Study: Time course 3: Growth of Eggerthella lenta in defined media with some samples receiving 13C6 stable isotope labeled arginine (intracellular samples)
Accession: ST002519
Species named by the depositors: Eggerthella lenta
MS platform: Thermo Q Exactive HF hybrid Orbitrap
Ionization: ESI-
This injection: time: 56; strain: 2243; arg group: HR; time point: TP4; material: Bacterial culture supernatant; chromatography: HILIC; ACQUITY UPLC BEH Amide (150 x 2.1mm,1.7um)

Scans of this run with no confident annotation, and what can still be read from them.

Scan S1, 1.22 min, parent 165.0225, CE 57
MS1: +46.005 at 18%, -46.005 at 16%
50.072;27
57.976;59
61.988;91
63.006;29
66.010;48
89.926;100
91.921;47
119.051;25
Likely inorganic or metal-containing ion. Confidence 0.80.

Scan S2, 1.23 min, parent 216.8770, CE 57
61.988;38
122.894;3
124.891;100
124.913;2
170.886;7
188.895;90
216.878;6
Likely inorganic or metal-containing ion. Confidence 0.80.

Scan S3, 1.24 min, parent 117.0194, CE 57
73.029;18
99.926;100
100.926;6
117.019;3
Composition C4H5O4-; not identified further. The spectrum may be mixed.

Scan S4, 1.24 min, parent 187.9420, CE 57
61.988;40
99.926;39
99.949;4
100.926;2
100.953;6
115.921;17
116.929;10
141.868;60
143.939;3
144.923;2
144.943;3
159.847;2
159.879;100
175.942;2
Likely inorganic or metal-containing ion. Confidence 0.80. The spectrum may be mixed.

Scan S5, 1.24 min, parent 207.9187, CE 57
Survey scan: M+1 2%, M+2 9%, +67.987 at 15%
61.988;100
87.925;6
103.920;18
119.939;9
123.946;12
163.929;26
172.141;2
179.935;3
Likely inorganic or metal-containing ion. Confidence 0.80.

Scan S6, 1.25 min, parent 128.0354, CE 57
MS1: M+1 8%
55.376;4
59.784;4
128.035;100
Ion formula probably C5H6NO3-. A better scan would help confirm this.

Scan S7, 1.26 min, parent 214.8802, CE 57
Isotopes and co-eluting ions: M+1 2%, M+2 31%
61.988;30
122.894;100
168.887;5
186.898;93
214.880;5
Likely inorganic or metal-containing ion. Confidence 0.80.

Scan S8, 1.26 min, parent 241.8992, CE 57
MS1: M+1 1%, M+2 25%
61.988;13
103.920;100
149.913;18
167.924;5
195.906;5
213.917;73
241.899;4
Likely inorganic or metal-containing ion. Confidence 0.80.
